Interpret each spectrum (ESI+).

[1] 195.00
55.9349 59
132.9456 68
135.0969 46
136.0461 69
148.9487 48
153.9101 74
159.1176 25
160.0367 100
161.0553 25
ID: Reads as inorganic or metal-containing ion. A better scan would help confirm this. Retention 145 s.

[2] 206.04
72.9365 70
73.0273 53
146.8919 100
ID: Reads as inorganic or metal-containing ion. A better scan would help confirm this. Retention 146 s.

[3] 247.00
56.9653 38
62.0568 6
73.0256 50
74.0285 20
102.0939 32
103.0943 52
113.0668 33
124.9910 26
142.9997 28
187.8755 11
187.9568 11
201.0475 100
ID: Reads as inorganic or metal-containing ion. A better scan would help confirm this. Retention 145 s.

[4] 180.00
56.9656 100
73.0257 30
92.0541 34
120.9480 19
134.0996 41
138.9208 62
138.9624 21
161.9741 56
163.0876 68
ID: Reads as inorganic or metal-containing ion. A better scan would help confirm this. Retention 145 s.

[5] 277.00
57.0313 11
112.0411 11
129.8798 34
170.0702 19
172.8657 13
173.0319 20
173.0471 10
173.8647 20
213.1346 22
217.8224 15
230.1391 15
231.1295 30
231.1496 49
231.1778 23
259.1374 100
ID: Reads as inorganic or metal-containing ion. A better scan would help confirm this. Retention 144 s.

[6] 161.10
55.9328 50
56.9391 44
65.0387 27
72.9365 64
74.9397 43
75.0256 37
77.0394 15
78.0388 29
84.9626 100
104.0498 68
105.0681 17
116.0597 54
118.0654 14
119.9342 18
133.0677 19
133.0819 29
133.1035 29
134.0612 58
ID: Reads as inorganic or metal-containing ion. A better scan would help confirm this. Retention 144 s.

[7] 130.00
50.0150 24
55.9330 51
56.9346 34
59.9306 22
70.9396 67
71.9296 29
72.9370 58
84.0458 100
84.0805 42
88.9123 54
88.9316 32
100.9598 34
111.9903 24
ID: Reads as inorganic or metal-containing ion. A better scan would help confirm this. Retention 144 s.

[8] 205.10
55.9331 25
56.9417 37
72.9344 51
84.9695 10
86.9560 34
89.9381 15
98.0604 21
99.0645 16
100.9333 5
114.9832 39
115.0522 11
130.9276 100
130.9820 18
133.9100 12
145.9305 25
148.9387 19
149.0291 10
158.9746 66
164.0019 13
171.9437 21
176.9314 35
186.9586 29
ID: Reads as inorganic or metal-containing ion. A better scan would help confirm this. The spectrum may be mixed. Retention 144 s.

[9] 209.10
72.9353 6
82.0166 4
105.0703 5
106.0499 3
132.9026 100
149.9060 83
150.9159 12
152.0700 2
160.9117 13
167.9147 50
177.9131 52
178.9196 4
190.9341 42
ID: Reads as inorganic or metal-containing ion. Retention 145 s.

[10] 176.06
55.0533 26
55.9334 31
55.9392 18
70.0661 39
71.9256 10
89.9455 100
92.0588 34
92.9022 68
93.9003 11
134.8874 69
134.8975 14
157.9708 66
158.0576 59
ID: Reads as inorganic or metal-containing ion. A better scan would help confirm this. Retention 145 s.

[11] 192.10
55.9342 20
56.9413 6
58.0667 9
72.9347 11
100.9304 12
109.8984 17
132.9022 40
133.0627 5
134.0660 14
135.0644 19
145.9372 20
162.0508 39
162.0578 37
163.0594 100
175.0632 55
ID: Reads as inorganic or metal-containing ion. A better scan would help confirm this. Retention 146 s.

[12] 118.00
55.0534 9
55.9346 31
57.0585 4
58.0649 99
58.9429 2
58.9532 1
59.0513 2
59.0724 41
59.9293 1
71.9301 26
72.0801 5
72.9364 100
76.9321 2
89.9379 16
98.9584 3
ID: Reads as inorganic or metal-containing ion. Retention 144 s.

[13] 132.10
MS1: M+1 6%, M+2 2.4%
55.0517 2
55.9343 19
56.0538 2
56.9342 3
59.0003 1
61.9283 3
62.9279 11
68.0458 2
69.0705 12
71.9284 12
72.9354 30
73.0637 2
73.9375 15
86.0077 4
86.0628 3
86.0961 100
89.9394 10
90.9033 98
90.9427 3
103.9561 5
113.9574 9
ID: No confident formula. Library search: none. Retention 146 s.

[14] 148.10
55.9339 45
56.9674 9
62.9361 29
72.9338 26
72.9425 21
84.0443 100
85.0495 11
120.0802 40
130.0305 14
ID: Reads as inorganic or metal-containing ion. A better scan would help confirm this. The spectrum may be mixed. Retention 146 s.

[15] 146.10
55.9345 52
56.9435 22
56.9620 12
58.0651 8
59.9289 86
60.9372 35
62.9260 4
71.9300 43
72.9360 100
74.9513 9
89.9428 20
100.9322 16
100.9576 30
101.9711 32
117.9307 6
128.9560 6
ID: Reads as inorganic or metal-containing ion. Retention 146 s.

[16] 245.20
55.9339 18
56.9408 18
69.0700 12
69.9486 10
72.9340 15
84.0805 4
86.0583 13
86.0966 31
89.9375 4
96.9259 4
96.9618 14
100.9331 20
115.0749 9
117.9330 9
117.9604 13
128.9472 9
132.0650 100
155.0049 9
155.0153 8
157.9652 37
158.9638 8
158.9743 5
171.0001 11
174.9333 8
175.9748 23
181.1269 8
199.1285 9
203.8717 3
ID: Reads as inorganic or metal-containing ion. A better scan would help confirm this. Retention 145 s.

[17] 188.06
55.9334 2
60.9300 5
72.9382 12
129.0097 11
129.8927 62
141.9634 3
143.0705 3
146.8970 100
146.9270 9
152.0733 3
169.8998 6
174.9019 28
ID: Reads as inorganic or metal-containing ion. Retention 145 s.

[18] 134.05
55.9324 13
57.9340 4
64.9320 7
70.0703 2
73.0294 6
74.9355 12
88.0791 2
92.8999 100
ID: Reads as inorganic or metal-containing ion. A better scan would help confirm this. Retention 146 s.

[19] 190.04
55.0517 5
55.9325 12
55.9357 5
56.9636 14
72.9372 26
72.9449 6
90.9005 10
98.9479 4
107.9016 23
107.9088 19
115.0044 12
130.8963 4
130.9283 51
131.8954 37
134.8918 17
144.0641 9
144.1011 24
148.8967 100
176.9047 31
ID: Reads as inorganic or metal-containing ion. A better scan would help confirm this. Retention 145 s.

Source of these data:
Organism: Mus musculus
Instrument: ABI Sciex 5600 TripleTOF
Study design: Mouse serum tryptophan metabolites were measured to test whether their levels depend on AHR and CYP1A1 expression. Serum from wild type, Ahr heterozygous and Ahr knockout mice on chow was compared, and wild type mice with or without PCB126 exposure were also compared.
Material: serum
Treatment: PCB126
Genotype: wild type
Sample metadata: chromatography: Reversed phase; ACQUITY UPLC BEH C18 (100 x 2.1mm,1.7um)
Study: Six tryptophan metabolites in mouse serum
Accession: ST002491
